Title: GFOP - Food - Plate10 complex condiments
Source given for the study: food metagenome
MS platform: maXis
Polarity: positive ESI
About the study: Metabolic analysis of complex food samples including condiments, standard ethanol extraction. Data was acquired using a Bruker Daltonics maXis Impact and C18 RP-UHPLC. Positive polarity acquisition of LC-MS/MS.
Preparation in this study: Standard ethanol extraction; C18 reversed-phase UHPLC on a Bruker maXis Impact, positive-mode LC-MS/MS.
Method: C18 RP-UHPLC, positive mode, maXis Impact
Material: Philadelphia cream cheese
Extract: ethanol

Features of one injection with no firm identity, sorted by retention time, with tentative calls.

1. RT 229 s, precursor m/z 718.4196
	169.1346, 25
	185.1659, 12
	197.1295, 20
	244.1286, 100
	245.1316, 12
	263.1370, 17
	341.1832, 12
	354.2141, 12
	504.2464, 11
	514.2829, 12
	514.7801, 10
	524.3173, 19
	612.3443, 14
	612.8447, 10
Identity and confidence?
Low-mass fragments fit 169.1346 C9H17N2O+. No formula scored well. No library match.

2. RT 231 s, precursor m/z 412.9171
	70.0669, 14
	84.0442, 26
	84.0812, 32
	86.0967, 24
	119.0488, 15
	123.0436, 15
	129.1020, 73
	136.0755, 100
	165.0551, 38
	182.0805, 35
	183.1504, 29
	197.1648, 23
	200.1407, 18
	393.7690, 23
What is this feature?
Low-mass fragments fit 86.0967 C5H12N+, 84.0812 C5H10N+, 84.0442 C4H6NO+. No formula scored well. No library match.

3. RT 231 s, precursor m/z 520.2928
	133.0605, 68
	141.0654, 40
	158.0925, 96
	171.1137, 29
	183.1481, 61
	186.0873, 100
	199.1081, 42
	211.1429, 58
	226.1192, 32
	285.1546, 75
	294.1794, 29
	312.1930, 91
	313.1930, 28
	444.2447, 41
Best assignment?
Low-mass fragments fit 141.0654 C6H9N2O2+. No formula scored well. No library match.

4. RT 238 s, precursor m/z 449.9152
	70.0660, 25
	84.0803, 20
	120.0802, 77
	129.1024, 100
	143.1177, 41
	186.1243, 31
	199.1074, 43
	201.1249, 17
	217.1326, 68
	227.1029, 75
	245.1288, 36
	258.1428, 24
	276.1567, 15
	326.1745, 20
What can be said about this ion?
Low-mass fragments fit 120.0802 C8H10N+, 84.0803 C5H10N+, 70.0660 C4H8N+. No formula scored well. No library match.

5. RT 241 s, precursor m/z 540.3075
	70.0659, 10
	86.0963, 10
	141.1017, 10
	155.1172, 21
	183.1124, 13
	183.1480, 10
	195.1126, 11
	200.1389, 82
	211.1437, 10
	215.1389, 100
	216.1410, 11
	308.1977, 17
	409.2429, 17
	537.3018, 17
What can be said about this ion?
Low-mass fragments fit 86.0963 C5H12N+, 70.0659 C4H8N+. No formula scored well. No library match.

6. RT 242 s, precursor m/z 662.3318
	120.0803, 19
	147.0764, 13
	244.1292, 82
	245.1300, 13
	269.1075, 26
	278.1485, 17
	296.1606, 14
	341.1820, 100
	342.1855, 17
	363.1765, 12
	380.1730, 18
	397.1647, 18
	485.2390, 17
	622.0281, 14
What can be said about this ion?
Low-mass fragments fit 147.0764 C5H11N2O3+, 120.0803 C8H10N+. No formula scored well. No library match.

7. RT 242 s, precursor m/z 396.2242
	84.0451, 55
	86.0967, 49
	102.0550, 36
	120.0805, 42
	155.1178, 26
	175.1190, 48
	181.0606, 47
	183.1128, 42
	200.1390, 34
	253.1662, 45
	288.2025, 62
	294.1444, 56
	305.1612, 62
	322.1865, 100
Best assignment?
Mass differences fit C3H9NO2 to 305.1612. Low-mass fragments fit 120.0805 C8H10N+, 102.0550 C4H8NO2+, 86.0967 C5H12N+, 84.0451 C4H6NO+. No formula scored well. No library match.

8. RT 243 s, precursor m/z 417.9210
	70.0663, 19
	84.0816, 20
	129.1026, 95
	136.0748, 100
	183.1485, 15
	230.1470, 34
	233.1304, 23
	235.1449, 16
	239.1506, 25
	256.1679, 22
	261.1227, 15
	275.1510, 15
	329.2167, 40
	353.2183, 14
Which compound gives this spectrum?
Low-mass fragments fit 129.1026 C6H13N2O+, 84.0816 C5H10N+. No formula scored well. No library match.

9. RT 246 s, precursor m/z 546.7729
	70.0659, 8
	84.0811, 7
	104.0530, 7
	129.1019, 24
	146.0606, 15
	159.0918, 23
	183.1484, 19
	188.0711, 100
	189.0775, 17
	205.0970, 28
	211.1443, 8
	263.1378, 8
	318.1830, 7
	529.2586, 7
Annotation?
Low-mass fragments fit 159.0918 C10H11N2+, 84.0811 C5H10N+, 70.0659 C4H8N+. No formula scored well. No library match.

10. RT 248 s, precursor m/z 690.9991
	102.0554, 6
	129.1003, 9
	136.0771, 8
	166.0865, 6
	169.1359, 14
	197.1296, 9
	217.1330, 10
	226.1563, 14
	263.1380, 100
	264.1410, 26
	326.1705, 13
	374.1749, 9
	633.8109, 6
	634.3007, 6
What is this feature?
Low-mass fragments fit 102.0554 C4H8NO2+. No formula scored well. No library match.

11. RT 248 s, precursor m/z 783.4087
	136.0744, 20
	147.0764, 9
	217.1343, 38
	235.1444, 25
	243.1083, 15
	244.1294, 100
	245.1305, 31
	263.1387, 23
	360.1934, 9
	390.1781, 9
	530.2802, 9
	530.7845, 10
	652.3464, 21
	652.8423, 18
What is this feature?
Low-mass fragments fit 147.0764 C5H11N2O3+. No formula scored well. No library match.

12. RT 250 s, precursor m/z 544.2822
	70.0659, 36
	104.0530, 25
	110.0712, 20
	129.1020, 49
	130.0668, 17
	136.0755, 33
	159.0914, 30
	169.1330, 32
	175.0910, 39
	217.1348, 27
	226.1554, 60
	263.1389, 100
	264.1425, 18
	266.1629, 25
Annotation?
Low-mass fragments fit 159.0914 C10H11N2+, 110.0712 C5H8N3+, 70.0659 C4H8N+. No formula scored well. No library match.

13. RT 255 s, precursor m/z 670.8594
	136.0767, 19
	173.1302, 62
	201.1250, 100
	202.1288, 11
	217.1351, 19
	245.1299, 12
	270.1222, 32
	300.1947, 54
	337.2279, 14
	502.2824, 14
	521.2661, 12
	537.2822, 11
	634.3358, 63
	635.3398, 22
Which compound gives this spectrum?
Low-mass fragments fit 136.0767 C8H10NO+. No formula scored well. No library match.

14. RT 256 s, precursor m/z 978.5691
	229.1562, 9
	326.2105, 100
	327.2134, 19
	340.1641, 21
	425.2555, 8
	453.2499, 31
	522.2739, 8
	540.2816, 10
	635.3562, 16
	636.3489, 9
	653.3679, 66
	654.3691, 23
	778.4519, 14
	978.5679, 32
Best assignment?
Likely formula C45H75N11O13 ([M+H]+, ion C45H76N11O13+).
Annotated peaks: 978.5679: C45H76N11O13+ precursor | 229.1562: C11H21N2O3+

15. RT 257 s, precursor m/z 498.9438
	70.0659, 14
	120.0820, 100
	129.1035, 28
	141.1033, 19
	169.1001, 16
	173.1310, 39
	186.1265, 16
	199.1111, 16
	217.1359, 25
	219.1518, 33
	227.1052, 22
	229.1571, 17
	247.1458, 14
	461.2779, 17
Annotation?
Low-mass fragments fit 141.1033 C7H13N2O+, 70.0659 C4H8N+. No formula scored well. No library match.

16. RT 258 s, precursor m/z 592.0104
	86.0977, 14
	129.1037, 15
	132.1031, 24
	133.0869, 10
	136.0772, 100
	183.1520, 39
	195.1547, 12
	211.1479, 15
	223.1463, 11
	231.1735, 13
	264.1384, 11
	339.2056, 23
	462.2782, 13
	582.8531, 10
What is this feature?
Low-mass fragments fit 133.0869 C6H13O3+. No formula scored well. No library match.

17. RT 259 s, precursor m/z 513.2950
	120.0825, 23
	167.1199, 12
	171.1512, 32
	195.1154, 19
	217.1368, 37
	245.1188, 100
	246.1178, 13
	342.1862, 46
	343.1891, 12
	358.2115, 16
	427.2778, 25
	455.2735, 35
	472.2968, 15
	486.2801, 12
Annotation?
No formula scored well. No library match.

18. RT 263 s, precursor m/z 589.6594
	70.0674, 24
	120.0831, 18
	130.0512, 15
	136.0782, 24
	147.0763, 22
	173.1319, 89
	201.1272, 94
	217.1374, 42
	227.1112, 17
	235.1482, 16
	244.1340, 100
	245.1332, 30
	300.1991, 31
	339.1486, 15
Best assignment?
Low-mass fragments fit 147.0763 C5H11N2O3+. No formula scored well. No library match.

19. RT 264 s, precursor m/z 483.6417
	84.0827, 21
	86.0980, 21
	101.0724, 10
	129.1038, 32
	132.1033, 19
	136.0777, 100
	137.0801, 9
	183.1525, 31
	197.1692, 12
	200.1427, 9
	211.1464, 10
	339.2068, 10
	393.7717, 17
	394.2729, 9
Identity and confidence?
No formula scored well. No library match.

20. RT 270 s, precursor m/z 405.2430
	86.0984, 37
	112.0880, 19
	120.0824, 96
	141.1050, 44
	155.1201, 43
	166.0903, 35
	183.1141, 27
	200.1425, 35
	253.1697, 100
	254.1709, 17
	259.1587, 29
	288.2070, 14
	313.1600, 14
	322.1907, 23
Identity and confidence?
No formula scored well. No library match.

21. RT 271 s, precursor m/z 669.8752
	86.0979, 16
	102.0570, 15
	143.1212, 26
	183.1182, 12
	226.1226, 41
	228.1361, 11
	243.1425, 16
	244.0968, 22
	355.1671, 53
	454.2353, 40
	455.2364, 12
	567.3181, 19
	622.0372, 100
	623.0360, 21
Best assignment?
No formula scored well. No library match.

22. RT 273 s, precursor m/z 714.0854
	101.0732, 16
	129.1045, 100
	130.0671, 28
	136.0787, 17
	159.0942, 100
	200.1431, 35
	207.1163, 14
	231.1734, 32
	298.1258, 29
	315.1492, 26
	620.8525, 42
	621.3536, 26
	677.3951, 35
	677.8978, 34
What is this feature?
No formula scored well. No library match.

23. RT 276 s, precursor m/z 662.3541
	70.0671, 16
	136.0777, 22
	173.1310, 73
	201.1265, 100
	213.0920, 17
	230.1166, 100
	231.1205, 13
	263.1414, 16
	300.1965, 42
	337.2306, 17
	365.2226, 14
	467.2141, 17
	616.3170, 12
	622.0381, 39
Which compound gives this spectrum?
No formula scored well. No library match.

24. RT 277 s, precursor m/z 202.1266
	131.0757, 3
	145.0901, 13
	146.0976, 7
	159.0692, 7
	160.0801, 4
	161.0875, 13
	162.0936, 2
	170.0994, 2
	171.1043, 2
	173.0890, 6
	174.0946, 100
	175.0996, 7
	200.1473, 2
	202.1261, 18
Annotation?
Mass differences fit C2H4 to 174.0946. Formula candidates: C10H20NOS+, score 0.41. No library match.

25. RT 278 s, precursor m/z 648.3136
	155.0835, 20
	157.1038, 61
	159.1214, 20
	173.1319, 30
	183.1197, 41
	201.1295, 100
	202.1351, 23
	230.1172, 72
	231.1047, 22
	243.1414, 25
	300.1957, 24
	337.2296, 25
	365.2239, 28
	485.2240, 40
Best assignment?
Low-mass fragments fit 173.1319 C13H17+. No formula scored well. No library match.

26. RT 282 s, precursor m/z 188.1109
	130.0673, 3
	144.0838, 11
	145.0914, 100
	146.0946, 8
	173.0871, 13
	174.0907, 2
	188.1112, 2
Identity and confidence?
Formula candidates: C9H18NOS+, score 0.48. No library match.

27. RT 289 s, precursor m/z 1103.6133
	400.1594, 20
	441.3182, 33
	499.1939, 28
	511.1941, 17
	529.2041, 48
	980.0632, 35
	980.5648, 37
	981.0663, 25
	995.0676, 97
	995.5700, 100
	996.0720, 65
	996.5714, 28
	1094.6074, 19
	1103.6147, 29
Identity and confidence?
No formula scored well. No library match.

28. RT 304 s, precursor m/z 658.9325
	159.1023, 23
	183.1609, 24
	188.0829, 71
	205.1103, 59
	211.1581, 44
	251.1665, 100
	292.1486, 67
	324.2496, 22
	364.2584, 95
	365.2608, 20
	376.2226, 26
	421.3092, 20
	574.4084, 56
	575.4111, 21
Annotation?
Low-mass fragments fit 159.1023 C8H15O3+. No formula scored well. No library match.

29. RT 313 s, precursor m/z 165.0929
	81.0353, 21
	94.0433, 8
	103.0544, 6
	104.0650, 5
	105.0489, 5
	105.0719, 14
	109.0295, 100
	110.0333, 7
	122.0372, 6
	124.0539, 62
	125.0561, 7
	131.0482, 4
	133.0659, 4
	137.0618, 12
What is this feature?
Mass differences fit C2H4 to 137.0618, C4H8 to 109.0295, C2H4O2 to 105.0719. Low-mass fragments fit 109.0295 C6H5O2+, 103.0544 C8H7+. No formula scored well. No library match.
